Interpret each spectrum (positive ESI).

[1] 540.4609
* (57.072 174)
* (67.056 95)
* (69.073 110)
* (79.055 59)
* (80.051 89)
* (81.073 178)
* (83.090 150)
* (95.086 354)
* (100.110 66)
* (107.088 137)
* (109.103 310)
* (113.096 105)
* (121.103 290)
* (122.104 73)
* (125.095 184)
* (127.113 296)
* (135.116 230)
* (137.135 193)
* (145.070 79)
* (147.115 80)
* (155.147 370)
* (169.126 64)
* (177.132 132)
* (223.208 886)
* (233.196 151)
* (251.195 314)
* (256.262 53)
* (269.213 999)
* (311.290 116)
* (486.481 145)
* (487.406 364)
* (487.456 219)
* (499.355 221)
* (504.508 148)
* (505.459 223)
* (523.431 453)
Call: Ion formula probably C32H62NO5+. Confidence 0.63. RT = 10.0 min.
Peaks:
  m/z 523.431 C32H59O5+ (loss of NH3)
  m/z 269.213 C16H29O3+
  m/z 256.262 C16H34NO+
  m/z 223.208 C15H27O+
  m/z 135.116 C10H15+
  m/z 127.113 C8H15O+
  m/z 125.095 C8H13O+
  m/z 121.103 C9H13+
  m/z 113.096 C7H13O+
  m/z 109.103 C8H13+
  m/z 95.086 C7H11+
  m/z 79.055 C6H7+
  m/z 67.056 C5H7+

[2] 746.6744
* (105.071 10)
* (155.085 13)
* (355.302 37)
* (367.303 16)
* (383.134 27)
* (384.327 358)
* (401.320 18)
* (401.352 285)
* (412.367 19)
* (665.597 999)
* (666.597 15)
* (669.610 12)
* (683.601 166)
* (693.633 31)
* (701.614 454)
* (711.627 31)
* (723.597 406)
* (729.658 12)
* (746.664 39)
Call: Ion formula probably C46H88N3O4+. Another ion of the same compound would help confirm this. Confidence 0.59. RT = 9.9 min.
Peaks:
  m/z 701.614 C44H81N2O4+ (loss of C2H7N)
  m/z 665.597 C44H77N2O2+ (loss of C2H11NO2)
  m/z 401.352 C26H45N2O+

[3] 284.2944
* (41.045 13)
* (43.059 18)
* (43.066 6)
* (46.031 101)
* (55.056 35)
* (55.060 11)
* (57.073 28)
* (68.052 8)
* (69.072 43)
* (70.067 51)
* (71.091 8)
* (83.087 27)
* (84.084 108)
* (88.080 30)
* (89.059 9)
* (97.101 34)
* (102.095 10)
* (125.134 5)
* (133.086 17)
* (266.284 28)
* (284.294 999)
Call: C18H38NO+; most likely C18H37NO as [M+H]+. No structure assigned. RT = 9.9 min

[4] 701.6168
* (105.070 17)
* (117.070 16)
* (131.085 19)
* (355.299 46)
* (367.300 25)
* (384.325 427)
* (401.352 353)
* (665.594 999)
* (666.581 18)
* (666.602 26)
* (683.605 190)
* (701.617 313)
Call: Tentatively CCCCCCC(O)CCCCCCCCCCC(=O)NCc1cccc(CNC(=O)CCCCCCCCCCC(O)CCCCCC)c1 or a related isomer (C44H80N2O4, [M+H]+). Confidence 0.55. RT = 10.0 min.
Peaks:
  m/z 701.617 C44H81N2O4+ precursor
  m/z 683.605 C44H79N2O3+ (loss of H2O)
  m/z 665.594 C44H77N2O2+ (loss of 2 H2O)
  m/z 401.352 C26H45N2O+
  m/z 384.325 C26H42NO+
Ranked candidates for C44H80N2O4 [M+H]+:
  CCCCCCC(O)CCCCCCCCCCC(=O)NCc1cccc(CNC(=O)CCCCCCCCCCC(O)CCCCCC)c1 (55%)
  CCCCCCC(O)CCCCCCCCCCC(=O)NCc1ccc(CNC(=O)CCCCCCCCCCC(O)CCCCCC)cc1 (5%)
  something else (40%)

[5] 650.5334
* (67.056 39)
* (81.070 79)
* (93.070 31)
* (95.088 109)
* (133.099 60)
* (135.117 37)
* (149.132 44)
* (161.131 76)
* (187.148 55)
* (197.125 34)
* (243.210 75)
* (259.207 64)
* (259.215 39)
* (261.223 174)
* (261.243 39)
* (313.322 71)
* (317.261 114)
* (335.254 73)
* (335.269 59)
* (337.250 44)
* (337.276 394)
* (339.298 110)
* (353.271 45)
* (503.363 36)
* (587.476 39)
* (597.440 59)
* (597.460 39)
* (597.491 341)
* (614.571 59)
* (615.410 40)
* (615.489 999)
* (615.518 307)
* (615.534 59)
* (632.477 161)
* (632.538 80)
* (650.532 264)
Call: Ion formula probably C39H72NO6+. RT = 9.9 min

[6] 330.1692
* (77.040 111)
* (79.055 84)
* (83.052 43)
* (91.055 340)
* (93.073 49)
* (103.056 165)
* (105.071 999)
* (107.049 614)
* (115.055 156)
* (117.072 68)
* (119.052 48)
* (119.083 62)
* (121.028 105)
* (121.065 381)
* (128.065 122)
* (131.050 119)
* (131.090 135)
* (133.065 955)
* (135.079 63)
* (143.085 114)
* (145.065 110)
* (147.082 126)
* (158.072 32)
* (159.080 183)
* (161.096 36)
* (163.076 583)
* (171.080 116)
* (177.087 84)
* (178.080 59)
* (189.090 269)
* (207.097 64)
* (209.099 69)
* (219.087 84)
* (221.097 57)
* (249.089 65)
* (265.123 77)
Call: Tentatively c1cc(OCC2CO2)ccc1Cc1ccc(OCC2CO2)cc1 or a related isomer (C19H20O4, [M+NH4]+). Class: Benzene and substituted derivatives. Confidence 0.56. RT = 9.9 min.
Peaks:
  m/z 265.123 C18H17O2+ (loss of CH7NO2)
  m/z 249.089 C17H13O2+ (loss of C2H11NO2)
  m/z 221.097 C16H13O+ (loss of C3H11NO3)
  m/z 189.090 C12H13O2+ (loss of C7H11NO2)
  m/z 171.080 C12H11O+ (loss of C7H13NO3)
  m/z 163.076 C10H11O2+ (loss of C9H13NO2)
  m/z 159.080 C11H11O+ (loss of C8H13NO3)
  m/z 147.082 C10H11O+ (loss of C9H13NO3)
  m/z 145.065 C10H9O+ (loss of C9H15NO3)
  m/z 143.085 C11H11+ (loss of C8H13NO4)
  m/z 133.065 C9H9O+ (loss of C10H15NO3)
  m/z 131.050 C9H7O+ (loss of C10H17NO3)
  m/z 121.065 C8H9O+
  m/z 121.028 C7H5O2+
  m/z 117.072 C9H9+
  m/z 115.055 C9H7+
  m/z 107.049 C7H7O+
  m/z 105.071 C8H9+
  m/z 103.056 C8H7+
  m/z 91.055 C7H7+
  m/z 79.055 C6H7+
  m/z 77.040 C6H5+
Ranked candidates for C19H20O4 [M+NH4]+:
  c1cc(OCC2CO2)ccc1Cc1ccc(OCC2CO2)cc1 (30%)
  c1ccc(OCC2CO2)c(Cc2ccccc2OCC2CO2)c1 (12%)
  c1ccc(OCC2CO2)c(Cc2ccc(OCC3CO3)cc2)c1 (7%)
  something else (51%)

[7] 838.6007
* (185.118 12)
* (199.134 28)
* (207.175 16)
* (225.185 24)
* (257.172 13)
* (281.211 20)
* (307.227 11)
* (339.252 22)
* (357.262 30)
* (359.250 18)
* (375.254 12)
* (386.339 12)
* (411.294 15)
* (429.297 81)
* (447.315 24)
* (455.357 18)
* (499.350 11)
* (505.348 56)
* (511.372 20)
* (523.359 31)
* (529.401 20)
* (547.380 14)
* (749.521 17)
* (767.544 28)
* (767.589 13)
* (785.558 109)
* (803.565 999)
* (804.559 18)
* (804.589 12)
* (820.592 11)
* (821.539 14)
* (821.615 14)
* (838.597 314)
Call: C47H84NO11+; most likely C47H80O11 as [M+NH4]+. No structure assigned. Confidence 0.81. RT = 9.9 min.
Peaks:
  m/z 838.597 C47H84NO11+ precursor
  m/z 803.565 C47H79O10+ (loss of H2O + NH3)
  m/z 785.558 C47H77O9+ (loss of 2 H2O + NH3)
  m/z 505.348 C30H49O6+
  m/z 429.297 C27H41O4+

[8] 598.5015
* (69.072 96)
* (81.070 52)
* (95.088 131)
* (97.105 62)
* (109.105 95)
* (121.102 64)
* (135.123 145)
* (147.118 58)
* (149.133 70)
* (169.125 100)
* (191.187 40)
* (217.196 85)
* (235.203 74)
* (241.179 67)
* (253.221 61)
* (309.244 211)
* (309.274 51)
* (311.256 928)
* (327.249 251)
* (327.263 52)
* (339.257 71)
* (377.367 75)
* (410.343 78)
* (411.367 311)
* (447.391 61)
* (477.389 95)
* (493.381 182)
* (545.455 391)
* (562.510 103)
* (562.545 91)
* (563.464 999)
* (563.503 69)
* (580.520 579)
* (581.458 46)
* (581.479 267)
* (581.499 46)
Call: Ion formula C35H68NO6+; adduct and structure open. A better scan would help confirm this. Confidence 0.95. RT = 10.0 min.
Peaks:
  m/z 581.479 C35H65O6+ (loss of NH3)
  m/z 563.464 C35H63O5+ (loss of H2O + NH3)
  m/z 545.455 C35H61O4+ (loss of 2 H2O + NH3)
  m/z 339.257 C20H35O4+
  m/z 311.256 C19H35O3+
  m/z 309.244 C19H33O3+
  m/z 241.179 C14H25O3+
  m/z 217.196 C16H25+
  m/z 169.125 C10H17O2+
  m/z 149.133 C11H17+
  m/z 147.118 C11H15+
  m/z 121.102 C9H13+
  m/z 81.070 C6H9+
  m/z 69.072 C5H9+

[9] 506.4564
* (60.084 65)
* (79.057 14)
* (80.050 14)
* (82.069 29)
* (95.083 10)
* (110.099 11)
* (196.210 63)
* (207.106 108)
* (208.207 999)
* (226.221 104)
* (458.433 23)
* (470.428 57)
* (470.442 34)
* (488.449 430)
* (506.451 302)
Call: A weak lead: Cer 32:3;O2, C32H59NO3, [M+H]+. Confidence 0.56. RT = 10.0 min.
Peaks:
  m/z 488.449 C32H58NO2+ (loss of H2O)
  m/z 208.207 C14H26N+

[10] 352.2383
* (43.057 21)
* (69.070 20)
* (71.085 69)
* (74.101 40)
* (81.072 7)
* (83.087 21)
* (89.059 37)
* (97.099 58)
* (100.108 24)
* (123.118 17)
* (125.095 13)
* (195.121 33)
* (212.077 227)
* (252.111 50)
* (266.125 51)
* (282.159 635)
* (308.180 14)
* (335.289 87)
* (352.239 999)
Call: Likely CCC(C)(C)c1cc(-n2nc3ccccc3n2)c(O)c(C(C)(C)CC)c1 (C22H29N3O, [M+H]+). Confidence 0.89. RT = 10.0 min.
Peaks:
  m/z 352.239 C22H30N3O+ precursor
  m/z 282.159 C17H20N3O+ (loss of C5H10)
  m/z 252.111 C15H14N3O+ (loss of C7H16)
  m/z 71.085 C5H11+ (*C(C)(C)CC)
Ranked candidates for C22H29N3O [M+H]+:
  CCC(C)(C)c1cc(-n2nc3ccccc3n2)c(O)c(C(C)(C)CC)c1 (89%)
  something else (11%)

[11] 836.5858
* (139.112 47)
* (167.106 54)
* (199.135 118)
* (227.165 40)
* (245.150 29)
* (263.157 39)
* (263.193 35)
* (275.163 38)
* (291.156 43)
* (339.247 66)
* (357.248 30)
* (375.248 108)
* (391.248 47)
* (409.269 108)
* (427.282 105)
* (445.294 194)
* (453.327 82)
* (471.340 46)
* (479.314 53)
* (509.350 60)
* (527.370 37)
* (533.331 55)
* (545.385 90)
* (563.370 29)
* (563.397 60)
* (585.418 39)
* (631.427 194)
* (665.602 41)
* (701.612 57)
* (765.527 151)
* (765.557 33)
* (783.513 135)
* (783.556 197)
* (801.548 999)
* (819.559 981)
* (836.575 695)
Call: C47H82NO11+; most likely C47H78O11 as [M+NH4]+. No structure assigned. Confidence 0.79. RT = 10.0 min.
Peaks:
  m/z 819.559 C47H79O11+ (loss of NH3)
  m/z 801.548 C47H77O10+ (loss of H2O + NH3)
  m/z 783.556 C44H79O11+ (loss of C3H3N)
  m/z 765.527 C47H73O8+ (loss of H9NO3)
  m/z 701.612 C45H81O5+ (loss of C2HNO6)
  m/z 631.427 C37H59O8+
  m/z 563.397 C33H55O7+
  m/z 545.385 C33H53O6+
  m/z 533.331 C27H49O10+
  m/z 509.350 C29H49O7+
  m/z 453.327 C26H45O6+
  m/z 427.282 C27H39O4+
  m/z 227.165 C13H23O3+
  m/z 199.135 C11H19O3+
  m/z 167.106 C10H15O2+
  m/z 139.112 C9H15O+

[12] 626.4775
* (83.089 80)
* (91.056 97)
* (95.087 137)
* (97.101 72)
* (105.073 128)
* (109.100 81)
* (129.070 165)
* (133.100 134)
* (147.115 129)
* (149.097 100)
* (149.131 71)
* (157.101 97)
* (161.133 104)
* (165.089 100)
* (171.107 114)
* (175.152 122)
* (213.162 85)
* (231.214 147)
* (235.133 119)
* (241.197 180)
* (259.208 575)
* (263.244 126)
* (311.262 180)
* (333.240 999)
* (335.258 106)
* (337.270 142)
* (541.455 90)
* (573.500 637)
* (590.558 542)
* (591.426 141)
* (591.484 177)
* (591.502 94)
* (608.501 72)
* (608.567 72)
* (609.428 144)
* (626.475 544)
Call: Ion formula probably C39H64NO5+. RT = 9.9 min.
Peaks:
  m/z 626.475 C39H64NO5+ precursor
  m/z 335.258 C21H35O3+
  m/z 333.240 C21H33O3+
  m/z 259.208 C18H27O+
  m/z 241.197 C18H25+
  m/z 235.133 C14H19O3+
  m/z 213.162 C16H21+
  m/z 161.133 C12H17+
  m/z 157.101 C12H13+
  m/z 149.097 C10H13O+
  m/z 133.100 C10H13+
  m/z 129.070 C10H9+
  m/z 109.100 C8H13+
  m/z 97.101 C7H13+
  m/z 95.087 C7H11+
  m/z 91.056 C7H7+

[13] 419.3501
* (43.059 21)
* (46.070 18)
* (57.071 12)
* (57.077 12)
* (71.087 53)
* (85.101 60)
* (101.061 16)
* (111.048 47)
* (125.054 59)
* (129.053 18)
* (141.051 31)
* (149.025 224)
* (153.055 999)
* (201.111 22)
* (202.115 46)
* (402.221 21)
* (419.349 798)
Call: C27H47O3+; most likely C27H46O3 as [M+H]+. No structure assigned. Confidence 0.85. RT = 10.0 min.
Peaks:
  m/z 419.349 C27H47O3+ precursor
  m/z 153.055 C8H9O3+
  m/z 85.101 C6H13+
  m/z 71.087 C5H11+
Ranked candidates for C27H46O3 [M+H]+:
  CCCCCCCCCCCCCCCCCCCCC1=CC(=O)C=C(OC)C1=O (in silico) (8%)
  COc1c(O)cc(O)cc1CCC(C)CCCC(C)CCCC(C)CCC=C(C)C (4%)
  something else (88%)

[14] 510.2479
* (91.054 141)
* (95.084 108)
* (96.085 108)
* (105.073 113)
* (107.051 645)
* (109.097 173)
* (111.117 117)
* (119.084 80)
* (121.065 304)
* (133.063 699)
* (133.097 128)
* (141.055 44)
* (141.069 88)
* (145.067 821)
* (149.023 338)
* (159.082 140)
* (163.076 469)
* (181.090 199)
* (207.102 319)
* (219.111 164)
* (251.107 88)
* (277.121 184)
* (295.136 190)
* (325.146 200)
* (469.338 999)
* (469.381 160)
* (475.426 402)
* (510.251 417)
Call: Ion formula probably C29H36NO7+. Another ion of the same compound would help confirm this. Confidence 0.90. RT = 10.0 min.
Peaks:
  m/z 510.251 C29H36NO7+ precursor
  m/z 325.146 C20H21O4+ (loss of C9H15NO3)
  m/z 295.136 C19H19O3+
  m/z 277.121 C19H17O2+
  m/z 251.107 C17H15O2+
  m/z 207.102 C12H15O3+
  m/z 163.076 C10H11O2+
  m/z 159.082 C11H11O+
  m/z 149.023 C8H5O3+
  m/z 145.067 C10H9O+
  m/z 141.069 C11H9+
  m/z 141.055 C7H9O3+
  m/z 121.065 C8H9O+
  m/z 119.084 C9H11+
  m/z 111.117 C8H15+
  m/z 107.051 C7H7O+
  m/z 91.054 C7H7+

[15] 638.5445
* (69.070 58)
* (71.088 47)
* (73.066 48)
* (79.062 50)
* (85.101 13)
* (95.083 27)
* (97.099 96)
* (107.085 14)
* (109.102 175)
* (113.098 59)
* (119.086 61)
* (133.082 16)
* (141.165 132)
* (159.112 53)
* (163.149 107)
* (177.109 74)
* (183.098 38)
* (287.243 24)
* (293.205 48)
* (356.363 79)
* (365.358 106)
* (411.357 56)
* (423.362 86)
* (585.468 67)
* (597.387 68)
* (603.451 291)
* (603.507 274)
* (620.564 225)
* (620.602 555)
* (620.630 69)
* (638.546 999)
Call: Precursor loses H2O + NH3 to 603.507. Small ions: 141.165 C10H21+, 113.098 C7H13O+, 109.102 C8H13+, 71.088 C5H11+, 69.070 C5H9+. RT = 9.9 min

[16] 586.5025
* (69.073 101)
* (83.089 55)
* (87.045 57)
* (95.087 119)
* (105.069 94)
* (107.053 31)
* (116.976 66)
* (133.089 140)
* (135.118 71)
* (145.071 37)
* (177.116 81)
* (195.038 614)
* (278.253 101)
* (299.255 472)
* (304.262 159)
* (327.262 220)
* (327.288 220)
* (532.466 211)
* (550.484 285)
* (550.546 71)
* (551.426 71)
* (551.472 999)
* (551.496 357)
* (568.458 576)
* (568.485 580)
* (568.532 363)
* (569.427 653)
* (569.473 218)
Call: Precursor loses NH3 to 569.473, H2O + NH3 to 551.472, 2 H2O to 550.484. Small ions: 135.118 C10H15+, 95.087 C7H11+, 87.045 C4H7O2+. RT = 9.9 min

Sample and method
Instrument: TripleTOF 5600
Run type: pooled QC
Method: positive mode, TripleTOF 5600
Data set: Nitrogen deposition soil samples
MassIVE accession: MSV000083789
